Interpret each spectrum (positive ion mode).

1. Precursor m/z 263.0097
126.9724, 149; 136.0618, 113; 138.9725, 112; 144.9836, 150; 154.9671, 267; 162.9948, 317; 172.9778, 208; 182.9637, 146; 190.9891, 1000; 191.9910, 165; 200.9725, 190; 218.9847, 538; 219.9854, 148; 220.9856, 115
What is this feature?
Reads as inorganic or metal-containing ion. Confidence 0.80. Retention 49 s.

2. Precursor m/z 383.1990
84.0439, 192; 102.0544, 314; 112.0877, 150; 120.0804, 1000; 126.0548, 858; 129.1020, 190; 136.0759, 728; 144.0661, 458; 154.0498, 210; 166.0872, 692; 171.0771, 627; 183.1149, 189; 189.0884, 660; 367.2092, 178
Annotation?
Low-mass fragments fit 166.0872 C9H12NO2+, 144.0661 C6H10NO3+, 136.0759 C8H10NO+, 102.0544 C4H8NO2+, 84.0439 C4H6NO+. Retention 204 s.

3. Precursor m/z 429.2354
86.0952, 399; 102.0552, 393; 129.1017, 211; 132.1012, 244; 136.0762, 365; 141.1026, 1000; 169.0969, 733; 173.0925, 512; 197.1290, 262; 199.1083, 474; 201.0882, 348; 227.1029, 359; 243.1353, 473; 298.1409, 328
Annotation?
Low-mass fragments fit 141.1026 C7H13N2O+, 136.0762 C8H10NO+, 102.0552 C4H8NO2+. Retention 211 s.

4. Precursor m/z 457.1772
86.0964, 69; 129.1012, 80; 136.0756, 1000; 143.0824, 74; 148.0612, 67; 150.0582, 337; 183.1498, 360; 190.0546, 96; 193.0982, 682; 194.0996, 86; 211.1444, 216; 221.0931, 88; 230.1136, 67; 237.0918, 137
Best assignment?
Low-mass fragments fit 86.0964 C5H12N+. Retention 211 s.

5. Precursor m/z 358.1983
83.0586, 141; 84.0439, 260 <C4H6NO+>; 86.0959, 207 <C5H12N+>; 129.1025, 190; 132.1019, 257 <C6H14NO2+>; 138.0910, 324 <C8H12NO+>; 155.1173, 180 <C8H15N2O+>; 182.1288, 824 <C9H16N3O+>; 183.1134, 1000 <C9H15N2O2+>; 197.1283, 217 <C10H17N2O2+>; 199.1078, 437 <C9H15N2O3+>; 200.1392, 306 <C9H18N3O2+>; 227.1020, 213 <C10H15N2O4+>; 243.1346, 220 <C11H19N2O4+>
Which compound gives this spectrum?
Ion formula probably C16H28N3O6+. This scan alone may not settle the call. Confidence 0.61. Retention 213 s.
Structure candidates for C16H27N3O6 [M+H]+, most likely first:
- Glu-Leu-Pro, CC(C)CC(NC(=O)C(N)CCC(=O)O)C(=O)N1CCCC1C(=O)O: 0.15
- Glu-Ile-Pro, CCC(C)C(NC(=O)C(N)CCC(=O)O)C(=O)N1CCCC1C(=O)O: 0.07
- other: 0.78

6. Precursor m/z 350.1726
86.0960, 559 <C5H12N+>; 120.0807, 576; 129.1021, 311; 136.0773, 339; 143.0806, 146 <C6H11N2O2+>; 143.1192, 146; 150.0586, 338; 157.0968, 1000 <C7H13N2O2+>; 166.0872, 776 <C9H12NO2+>; 173.1289, 404 <C8H17N2O2+>; 185.0923, 234 <C8H13N2O3+>; 207.1133, 221 <C11H15N2O2+>; 237.0923, 240 <C16H13O2+>; 253.1196, 371 <C12H17N2O4+ loss of C5H7NO>
What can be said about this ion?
Ion formula probably C17H24N3O5+. Confidence 0.58. Retention 214 s.

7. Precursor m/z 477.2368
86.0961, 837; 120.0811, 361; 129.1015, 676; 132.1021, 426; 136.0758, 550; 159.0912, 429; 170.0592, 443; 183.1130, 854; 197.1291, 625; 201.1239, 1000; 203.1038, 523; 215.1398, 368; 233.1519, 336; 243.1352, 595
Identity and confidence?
Low-mass fragments fit 159.0912 C10H11N2+, 132.1021 C6H14NO2+, 86.0961 C5H12N+. Retention 227 s.

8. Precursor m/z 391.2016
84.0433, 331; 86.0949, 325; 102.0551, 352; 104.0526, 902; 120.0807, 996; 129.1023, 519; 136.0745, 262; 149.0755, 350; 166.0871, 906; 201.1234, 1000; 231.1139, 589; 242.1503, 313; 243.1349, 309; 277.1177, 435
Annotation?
Low-mass fragments fit 166.0871 C9H12NO2+, 102.0551 C4H8NO2+. Retention 230 s.

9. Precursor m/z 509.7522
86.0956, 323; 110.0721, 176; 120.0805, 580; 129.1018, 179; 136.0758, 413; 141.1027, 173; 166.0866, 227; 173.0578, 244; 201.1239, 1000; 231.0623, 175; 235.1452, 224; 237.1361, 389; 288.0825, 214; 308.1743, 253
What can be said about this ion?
Low-mass fragments fit 141.1027 C7H13N2O+, 86.0956 C5H12N+. Retention 236 s.

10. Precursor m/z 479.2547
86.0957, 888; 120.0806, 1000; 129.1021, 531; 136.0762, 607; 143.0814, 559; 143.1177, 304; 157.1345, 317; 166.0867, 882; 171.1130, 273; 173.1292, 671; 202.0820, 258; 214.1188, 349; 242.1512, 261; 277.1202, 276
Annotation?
Candidate ion formulas, none certain: C28H35N2O5+, score 0.26. Low-mass fragments fit 157.1345 C8H17N2O+, 136.0762 C8H10NO+, 86.0957 C5H12N+. Retention 238 s.

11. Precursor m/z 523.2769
86.0957, 122 <C5H12N+>; 120.0807, 76; 132.1014, 76 <C6H14NO2+>; 136.0759, 1000 <C8H10NO+>; 137.0777, 61; 166.0853, 73 <C9H12NO2+>; 201.1242, 120 <C9H17N2O3+>; 226.1193, 46 <C10H16N3O3+>; 229.1191, 83 <C10H17N2O4+>; 247.1287, 126 <C10H19N2O5+>; 249.1607, 405 <C14H21N2O2+>; 250.1643, 67; 277.1552, 85 <C15H21N2O3+>; 392.1828, 43
Which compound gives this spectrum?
Likely formula C25H38N4O8 ([M+H]+, ion C25H39N4O8+). Confidence 0.85. Retention 253 s.

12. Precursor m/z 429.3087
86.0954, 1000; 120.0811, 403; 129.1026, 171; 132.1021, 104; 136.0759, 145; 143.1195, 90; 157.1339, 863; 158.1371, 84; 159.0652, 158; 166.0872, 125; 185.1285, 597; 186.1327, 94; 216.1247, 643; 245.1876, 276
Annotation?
Low-mass fragments fit 157.1339 C8H17N2O+, 136.0759 C8H10NO+, 132.1021 C6H14NO2+, 86.0954 C5H12N+. Retention 259 s.

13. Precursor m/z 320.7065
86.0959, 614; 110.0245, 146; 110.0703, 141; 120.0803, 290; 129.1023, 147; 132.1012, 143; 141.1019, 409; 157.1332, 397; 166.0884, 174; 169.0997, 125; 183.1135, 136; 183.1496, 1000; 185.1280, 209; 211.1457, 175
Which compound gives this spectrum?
Low-mass fragments fit 110.0245 C5H4NO2+, 86.0959 C5H12N+. Retention 260 s.

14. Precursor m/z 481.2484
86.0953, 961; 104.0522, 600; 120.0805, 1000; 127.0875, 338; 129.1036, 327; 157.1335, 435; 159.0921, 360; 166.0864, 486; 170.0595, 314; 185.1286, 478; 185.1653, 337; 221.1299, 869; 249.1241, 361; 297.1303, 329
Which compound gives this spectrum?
Low-mass fragments fit 127.0875 C6H11N2O+, 86.0953 C5H12N+. Retention 261 s.

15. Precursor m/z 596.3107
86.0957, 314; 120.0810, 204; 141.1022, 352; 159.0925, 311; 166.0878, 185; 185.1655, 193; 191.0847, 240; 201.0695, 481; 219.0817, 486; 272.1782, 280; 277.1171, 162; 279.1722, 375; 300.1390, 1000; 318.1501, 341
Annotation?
Low-mass fragments fit 86.0957 C5H12N+. Retention 270 s.

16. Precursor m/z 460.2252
84.0815, 62 <C5H10N+>; 86.0966, 72 <C5H12N+>; 103.0559, 51; 120.0804, 1000; 121.0825, 89; 129.1015, 105; 136.0753, 105 <C8H10NO+>; 147.0919, 57 <C9H11N2+>; 153.0938, 42; 159.0882, 48; 166.0868, 143 <C9H12NO2+>; 211.1417, 66; 267.1485, 161 <C17H19N2O+>
Annotation?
[M+H]+ of C27H29N3O4; a weak lead is NC(Cc1ccccc1)C(=O)NC(Cc1ccccc1)C(=O)NC(Cc1ccccc1)C(=O)O or something close to it. Confidence 0.66. Retention 277 s.
Structure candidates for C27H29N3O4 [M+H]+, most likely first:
- NC(Cc1ccccc1)C(=O)NC(Cc1ccccc1)C(=O)NC(Cc1ccccc1)C(=O)O: 0.66
- other: 0.34

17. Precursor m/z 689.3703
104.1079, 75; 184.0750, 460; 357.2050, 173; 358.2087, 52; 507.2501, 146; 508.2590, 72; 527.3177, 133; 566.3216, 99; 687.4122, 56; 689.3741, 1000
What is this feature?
Neutral losses: C6H10O5 to 527.3177. Low-mass fragments fit 104.1079 C5H14NO+. Retention 384 s.

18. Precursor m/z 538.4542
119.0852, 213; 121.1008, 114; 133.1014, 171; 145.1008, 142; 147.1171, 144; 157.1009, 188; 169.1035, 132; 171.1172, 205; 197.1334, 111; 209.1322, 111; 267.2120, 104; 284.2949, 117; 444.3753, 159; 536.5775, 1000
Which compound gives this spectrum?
Low-mass fragments fit 171.1172 C13H15+, 157.1009 C12H13+, 147.1171 C11H15+, 145.1008 C11H13+, 133.1014 C10H13+, 121.1008 C9H13+, 119.0852 C9H11+. Retention 645 s.

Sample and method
Organism or sample type: Kyphosus vaigiensis
Mass spectrometer: maXis
Preparation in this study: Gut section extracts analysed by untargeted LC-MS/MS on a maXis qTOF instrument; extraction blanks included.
Sample: treatment: Gracilaria diet; material: stomach; setting: farmed
Dataset: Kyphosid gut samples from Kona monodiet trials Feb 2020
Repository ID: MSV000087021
